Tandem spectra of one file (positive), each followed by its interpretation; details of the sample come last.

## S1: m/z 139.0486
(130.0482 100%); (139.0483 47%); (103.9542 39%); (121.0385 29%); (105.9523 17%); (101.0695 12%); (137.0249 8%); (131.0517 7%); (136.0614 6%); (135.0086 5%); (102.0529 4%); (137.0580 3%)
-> Losses from the precursor: H2O to 121.0385. RT 11.9 min. CE 9.

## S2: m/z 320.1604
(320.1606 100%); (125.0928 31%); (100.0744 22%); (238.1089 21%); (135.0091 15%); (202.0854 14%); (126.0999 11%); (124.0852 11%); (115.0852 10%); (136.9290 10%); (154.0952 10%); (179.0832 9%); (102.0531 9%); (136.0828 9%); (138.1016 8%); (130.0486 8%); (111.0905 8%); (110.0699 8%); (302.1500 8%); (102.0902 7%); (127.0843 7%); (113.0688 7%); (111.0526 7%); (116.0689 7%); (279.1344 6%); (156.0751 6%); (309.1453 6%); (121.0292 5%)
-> Losses from the precursor: H2O to 302.1500. By mass alone: 156.0751 C6H10N3O2+, 130.0486 C5H8NO3+, 124.0852 C6H10N3+, 116.0689 C5H10NO2+, 115.0852 C5H11N2O+, 111.0905 C6H11N2+, 110.0699 C5H8N3+. Possible markers: 110.0699 (histidine immonium). RT 11.9 min. CE 23.

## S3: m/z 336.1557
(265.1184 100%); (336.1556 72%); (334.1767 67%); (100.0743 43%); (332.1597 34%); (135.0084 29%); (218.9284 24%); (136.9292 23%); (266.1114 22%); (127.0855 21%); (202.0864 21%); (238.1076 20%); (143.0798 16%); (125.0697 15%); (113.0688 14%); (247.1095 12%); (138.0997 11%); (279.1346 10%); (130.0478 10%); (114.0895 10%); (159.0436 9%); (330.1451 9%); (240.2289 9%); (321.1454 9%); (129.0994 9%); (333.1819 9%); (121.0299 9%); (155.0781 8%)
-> By mass alone: 143.0798 C6H11N2O2+. RT 11.9 min. CE 24.

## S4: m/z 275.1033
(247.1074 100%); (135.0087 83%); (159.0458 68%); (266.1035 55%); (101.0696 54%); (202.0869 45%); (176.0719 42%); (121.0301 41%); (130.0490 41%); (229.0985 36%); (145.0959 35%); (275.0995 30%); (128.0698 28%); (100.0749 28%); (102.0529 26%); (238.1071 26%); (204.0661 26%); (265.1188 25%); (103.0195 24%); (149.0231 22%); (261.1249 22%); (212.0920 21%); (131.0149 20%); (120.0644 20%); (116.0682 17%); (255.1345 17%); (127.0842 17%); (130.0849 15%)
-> Losses from the precursor: CO to 247.1074, CH2O2 to 229.0985. By mass alone: 145.0959 C6H13N2O2+, 130.0490 C5H8NO3+, 128.0698 C6H10NO2+, 120.0644 C4H10NO3+, 101.0696 C4H9N2O+. RT 11.9 min. CE 20.

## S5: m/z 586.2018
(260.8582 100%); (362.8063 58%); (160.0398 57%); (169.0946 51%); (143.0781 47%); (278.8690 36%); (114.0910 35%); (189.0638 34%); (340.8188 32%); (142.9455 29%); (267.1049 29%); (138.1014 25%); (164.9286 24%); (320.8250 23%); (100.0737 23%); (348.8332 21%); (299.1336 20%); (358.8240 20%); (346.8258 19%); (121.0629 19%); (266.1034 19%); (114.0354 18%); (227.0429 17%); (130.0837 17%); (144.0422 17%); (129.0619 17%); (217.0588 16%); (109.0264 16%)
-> By mass alone: 114.0910 C6H12NO+. RT 12.0 min. CE 44.

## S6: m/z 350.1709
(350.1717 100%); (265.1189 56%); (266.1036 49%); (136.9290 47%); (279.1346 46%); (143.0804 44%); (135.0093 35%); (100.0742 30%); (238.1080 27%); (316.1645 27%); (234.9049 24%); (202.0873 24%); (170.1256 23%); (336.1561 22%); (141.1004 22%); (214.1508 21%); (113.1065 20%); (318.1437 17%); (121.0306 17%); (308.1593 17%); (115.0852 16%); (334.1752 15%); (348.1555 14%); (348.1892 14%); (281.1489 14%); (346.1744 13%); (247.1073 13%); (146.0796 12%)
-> Losses from the precursor: CH4O to 318.1437, C2H2O to 308.1593. By mass alone: 146.0796 C6H12NO3+, 143.0804 C6H11N2O2+, 115.0852 C5H11N2O+, 113.1065 C6H13N2+. RT 12.0 min. CE 26.

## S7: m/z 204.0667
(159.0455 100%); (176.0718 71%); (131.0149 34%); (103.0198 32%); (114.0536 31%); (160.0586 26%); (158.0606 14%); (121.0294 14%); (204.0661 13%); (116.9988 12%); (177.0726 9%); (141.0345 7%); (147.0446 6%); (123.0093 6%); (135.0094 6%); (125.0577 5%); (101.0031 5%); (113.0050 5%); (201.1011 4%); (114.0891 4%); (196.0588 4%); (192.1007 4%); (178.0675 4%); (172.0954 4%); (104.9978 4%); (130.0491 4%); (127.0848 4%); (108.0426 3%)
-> Tentative formulas, best first: C8H14NO3S+ 0.76. If C8H14NO3S+: main product ions: 176.0718 C7H14NO2S+, 172.0954 C8H14NO3+, 159.0455 C7H11O2S+, 131.0149 C5H7O2S+, 125.0577 C7H9O2+, 123.0093 C3H7O3S+, 116.9988 C4H5O2S+, 114.0536 C5H8NO2+, 113.0050 C5H5OS+, 103.0198 C4H7OS+. Losses from the precursor: CO to 176.0718, CH3NO to 159.0455, CH2O2 to 158.0606. RT 12.0 min. CE 14.

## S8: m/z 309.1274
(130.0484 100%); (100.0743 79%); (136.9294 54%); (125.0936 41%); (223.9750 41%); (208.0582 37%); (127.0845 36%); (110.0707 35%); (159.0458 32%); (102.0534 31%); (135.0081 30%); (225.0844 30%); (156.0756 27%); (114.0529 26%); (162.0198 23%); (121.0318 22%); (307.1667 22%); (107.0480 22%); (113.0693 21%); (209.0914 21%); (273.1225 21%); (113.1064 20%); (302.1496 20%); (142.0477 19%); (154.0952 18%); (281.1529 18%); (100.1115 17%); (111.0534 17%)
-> Best ion formula, uncertain: C11H21N2O8+. This spectrum alone may not be enough to confirm it. RT 12.1 min. CE 22.

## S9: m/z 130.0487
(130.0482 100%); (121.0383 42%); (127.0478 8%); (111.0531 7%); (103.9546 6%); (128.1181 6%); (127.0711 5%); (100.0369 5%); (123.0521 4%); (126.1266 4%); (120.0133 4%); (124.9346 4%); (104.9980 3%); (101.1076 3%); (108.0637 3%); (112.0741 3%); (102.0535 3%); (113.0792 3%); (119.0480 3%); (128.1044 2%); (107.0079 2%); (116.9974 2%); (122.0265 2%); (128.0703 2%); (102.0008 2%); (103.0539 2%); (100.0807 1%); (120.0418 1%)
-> Best ion formula, uncertain: C5H8NO3+. RT 12.1 min. CE 8.

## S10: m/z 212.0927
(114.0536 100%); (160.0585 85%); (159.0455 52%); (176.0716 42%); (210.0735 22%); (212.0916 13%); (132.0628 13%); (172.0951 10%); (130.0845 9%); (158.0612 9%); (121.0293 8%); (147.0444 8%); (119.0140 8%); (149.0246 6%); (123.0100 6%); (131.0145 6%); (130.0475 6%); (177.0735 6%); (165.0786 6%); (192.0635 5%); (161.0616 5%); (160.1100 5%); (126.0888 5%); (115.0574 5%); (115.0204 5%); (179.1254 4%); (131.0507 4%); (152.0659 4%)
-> Losses from the precursor: 2 H2O to 176.0716. RT 12.1 min. CE 14.5.

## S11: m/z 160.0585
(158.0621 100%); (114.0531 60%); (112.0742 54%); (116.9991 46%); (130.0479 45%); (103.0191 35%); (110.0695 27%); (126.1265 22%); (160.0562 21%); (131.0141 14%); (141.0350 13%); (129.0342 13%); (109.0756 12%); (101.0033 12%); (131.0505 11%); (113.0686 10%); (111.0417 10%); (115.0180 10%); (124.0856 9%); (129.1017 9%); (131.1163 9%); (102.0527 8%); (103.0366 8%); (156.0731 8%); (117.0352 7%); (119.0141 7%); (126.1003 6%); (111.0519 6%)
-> Composition C6H10NO4+; not identified further. Possibly formed in the source. Much of the strong signal is not assigned to this ion. RT 12.2 min. CE 10.

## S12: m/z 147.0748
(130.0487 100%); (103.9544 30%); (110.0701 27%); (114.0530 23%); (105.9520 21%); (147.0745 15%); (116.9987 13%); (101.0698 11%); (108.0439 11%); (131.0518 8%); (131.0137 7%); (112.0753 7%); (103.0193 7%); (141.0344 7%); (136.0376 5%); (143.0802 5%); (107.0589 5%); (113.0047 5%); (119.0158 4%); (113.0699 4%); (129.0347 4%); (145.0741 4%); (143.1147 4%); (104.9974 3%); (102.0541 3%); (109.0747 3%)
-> Best ion formula, uncertain: C5H11N2O3+. This spectrum alone may not be enough to confirm it. RT 12.3 min. CE 9.3.

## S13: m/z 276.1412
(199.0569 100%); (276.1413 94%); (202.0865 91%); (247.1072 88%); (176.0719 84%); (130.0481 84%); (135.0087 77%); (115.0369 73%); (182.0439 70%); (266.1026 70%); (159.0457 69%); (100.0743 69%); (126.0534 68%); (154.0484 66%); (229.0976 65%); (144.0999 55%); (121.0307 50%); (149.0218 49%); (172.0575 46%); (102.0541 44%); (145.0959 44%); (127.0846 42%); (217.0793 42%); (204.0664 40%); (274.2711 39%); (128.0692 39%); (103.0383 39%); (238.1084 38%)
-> Losses from the precursor: C5H8O4 to 144.0999. By mass alone: 145.0959 C6H13N2O2+, 130.0481 C5H8NO3+. RT 12.3 min. CE 20.

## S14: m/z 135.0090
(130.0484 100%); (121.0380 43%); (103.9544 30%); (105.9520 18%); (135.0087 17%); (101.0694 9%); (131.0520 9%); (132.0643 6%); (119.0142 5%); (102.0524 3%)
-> Not annotated. RT 12.3 min. CE 8.

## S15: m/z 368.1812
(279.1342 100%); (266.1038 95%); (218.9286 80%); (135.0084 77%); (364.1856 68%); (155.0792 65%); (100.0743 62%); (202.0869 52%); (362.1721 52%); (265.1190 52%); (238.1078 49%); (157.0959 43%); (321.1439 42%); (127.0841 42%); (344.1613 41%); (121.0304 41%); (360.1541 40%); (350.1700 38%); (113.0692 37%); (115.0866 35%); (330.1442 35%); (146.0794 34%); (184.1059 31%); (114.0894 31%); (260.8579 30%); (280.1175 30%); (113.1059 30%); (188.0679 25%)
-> Losses from the precursor: H2O to 350.1700. By mass alone: 146.0794 C6H12NO3+, 115.0866 C5H11N2O+, 113.1059 C6H13N2+, 113.0692 C5H9N2O+. RT 12.3 min. CE 27.

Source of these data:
Source: Homo sapiens
MS platform: Agilent 6550 QTOF
Method: HILIC positive mode
Material: follicular fluid
Clinical group: unexplained infertility
This injection: fertility status: UI; sample source: Follicular fluid
Data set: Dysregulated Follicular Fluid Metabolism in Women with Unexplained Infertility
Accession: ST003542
